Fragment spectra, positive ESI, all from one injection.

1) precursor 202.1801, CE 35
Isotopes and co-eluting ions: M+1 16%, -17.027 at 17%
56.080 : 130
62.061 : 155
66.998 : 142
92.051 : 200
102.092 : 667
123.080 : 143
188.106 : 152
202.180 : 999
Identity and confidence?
Likely 4-Hydroxy-1-(2-hydroxyethyl)-2,2,6,6-tetramethylpiperidine, CC1(C)CC(O)CC(C)(C)N1CCO (C11H23NO2, [M+H]+). Eluted at 22.5 min.
Peak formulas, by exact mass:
62.061 = C2H8NO+
102.092 = C5H12NO+
202.180 = C11H24NO2+ precursor
Structure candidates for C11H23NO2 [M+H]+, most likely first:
4-Hydroxy-1-(2-hydroxyethyl)-2,2,6,6-tetramethylpiperidine, CC1(C)CC(O)CC(C)(C)N1CCO (0.82)
other (0.18)

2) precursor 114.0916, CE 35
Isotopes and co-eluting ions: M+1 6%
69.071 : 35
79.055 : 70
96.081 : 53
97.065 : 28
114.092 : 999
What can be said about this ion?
Ion C6H12NO+, likely [M+H]+ of C6H11NO; structure open. Eluted at 21.7 min.
Peak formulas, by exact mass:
69.071 = C5H9+ (CH3NO lost)
79.055 = C6H7+ (H2O + NH3 lost)
96.081 = C6H10N+ (H2O lost)
97.065 = C6H9O+ (NH3 lost)
114.092 = C6H12NO+ precursor
Structure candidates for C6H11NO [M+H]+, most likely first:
Caprolactam, OC1=NCCCCC1 (0.36)
other (0.64)

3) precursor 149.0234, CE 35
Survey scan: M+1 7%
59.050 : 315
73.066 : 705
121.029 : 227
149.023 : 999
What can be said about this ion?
Tentative composition C8H5O3+. Eluted at 22.8 min.

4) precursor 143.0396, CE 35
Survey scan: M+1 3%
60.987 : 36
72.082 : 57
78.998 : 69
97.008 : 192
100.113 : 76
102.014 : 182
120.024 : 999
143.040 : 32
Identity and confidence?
No confident match or formula. Eluted at 20.9 min.

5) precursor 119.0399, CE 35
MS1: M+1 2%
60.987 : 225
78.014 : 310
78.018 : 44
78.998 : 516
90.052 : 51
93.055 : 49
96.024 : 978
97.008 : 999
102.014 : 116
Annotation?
Probably not a sample metabolite as such: aluminium adduct ion, AlC2H8N2O2+. Eluted at 22.7 min.

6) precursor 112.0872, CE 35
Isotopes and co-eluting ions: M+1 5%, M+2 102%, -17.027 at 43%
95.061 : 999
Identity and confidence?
Ion C5H10N3+, likely [M+H]+ of C5H9N3; structure open. Eluted at 21.0 min.
Peak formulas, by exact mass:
95.061 = C5H7N2+ (NH3 lost)
Structure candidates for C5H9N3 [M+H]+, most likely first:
Histamine, NCCc1c[nH]cn1 (0.41)
Betazole, NCCc1ccn[nH]1 (0.05)
other (0.54)

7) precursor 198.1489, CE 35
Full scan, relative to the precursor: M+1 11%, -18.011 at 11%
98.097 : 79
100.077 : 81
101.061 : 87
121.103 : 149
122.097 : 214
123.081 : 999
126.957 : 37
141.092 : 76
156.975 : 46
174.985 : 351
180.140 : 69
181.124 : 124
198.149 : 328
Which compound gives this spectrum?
Ion C11H20NO2+, likely [M+H]+ of C11H19NO2; structure open. Eluted at 21.3 min.
Peak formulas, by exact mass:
98.097 = C6H12N+
100.077 = C5H10NO+ (C6H10O lost)
101.061 = C5H9O2+ (C6H11N lost)
121.103 = C9H13+ (C2H7NO2 lost)
122.097 = C8H12N+ (C3H8O2 lost)
123.081 = C8H11O+ (C3H9NO lost)
141.092 = C8H13O2+ (C3H7N lost)
180.140 = C11H18NO+ (H2O lost)
181.124 = C11H17O2+ (NH3 lost)
198.149 = C11H20NO2+ precursor

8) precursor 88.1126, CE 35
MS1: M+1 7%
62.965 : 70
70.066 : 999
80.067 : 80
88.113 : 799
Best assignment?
Tentative composition C5H14N+. Eluted at 22.4 min.

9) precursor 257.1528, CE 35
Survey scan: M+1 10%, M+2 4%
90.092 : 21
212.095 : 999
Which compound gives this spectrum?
Tentative composition C12H21N2O4+. Another ion of the same compound would help confirm this. Some main peaks are unassigned, so the spectrum may be mixed. Eluted at 21.6 min.

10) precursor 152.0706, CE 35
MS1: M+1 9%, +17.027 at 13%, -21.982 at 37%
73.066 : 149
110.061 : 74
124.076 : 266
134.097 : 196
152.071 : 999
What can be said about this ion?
Ion formula C8H10NO2+; adduct and structure open. Eluted at 21.1 min.

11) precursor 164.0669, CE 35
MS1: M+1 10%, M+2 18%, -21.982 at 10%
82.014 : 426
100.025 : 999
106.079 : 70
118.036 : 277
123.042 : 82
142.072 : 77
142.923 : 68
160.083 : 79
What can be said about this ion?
Probably not a sample metabolite as such: magnesium adduct ion, MgC6H10N3O+. Eluted at 22.7 min.

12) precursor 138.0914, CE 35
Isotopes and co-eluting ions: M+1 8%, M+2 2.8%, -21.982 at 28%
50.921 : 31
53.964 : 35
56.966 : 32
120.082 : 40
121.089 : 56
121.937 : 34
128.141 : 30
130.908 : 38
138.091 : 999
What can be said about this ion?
Ion C8H12NO+, likely [M+H]+ of C8H11NO; structure open. Eluted at 22.5 min.

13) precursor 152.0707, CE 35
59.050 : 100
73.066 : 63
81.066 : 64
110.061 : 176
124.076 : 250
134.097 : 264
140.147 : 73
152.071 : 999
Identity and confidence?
Ion formula C8H10NO2+; adduct and structure open. The spectrum may be mixed. Eluted at 22.0 min.
Peak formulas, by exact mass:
59.050 = C3H7O+ (C5H3NO lost)
110.061 = C6H8NO+ (C2H2O lost)
124.076 = C7H10NO+ (CO lost)
152.071 = C8H10NO2+ precursor
Structure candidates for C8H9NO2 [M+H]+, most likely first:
Acetaminophen, CC(=O)Nc1ccc(O)cc1 (0.12)
other (0.88)

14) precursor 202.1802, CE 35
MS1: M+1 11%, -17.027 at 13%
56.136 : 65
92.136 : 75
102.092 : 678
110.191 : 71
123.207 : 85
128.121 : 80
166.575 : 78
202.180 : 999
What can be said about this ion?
Ion formula C11H24NO2+; adduct and structure open. A better scan would help confirm this. Eluted at 20.7 min.
Peak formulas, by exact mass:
102.092 = C5H12NO+
202.180 = C11H24NO2+ precursor
Structure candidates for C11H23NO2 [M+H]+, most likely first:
4-Hydroxy-1-(2-hydroxyethyl)-2,2,6,6-tetramethylpiperidine, CC1(C)CC(O)CC(C)(C)N1CCO (0.36)
other (0.64)

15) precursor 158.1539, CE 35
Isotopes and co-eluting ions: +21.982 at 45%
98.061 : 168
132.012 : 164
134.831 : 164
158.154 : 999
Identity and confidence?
Tentative composition C9H20NO+. Eluted at 21.8 min.

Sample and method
Source: Mus musculus
MS platform: Thermo Q Exactive Orbitrap
Study design: Primary NK cells from human blood and mouse spleen were profiled by metabolomics either freshly isolated or after 3 days of IL-2/IL-15 culture. The design compares naive and cytokine-activated NK cells.
Treatment: IL-2 and IL-15 stimulation
Material: primary NK cells from spleen
Study: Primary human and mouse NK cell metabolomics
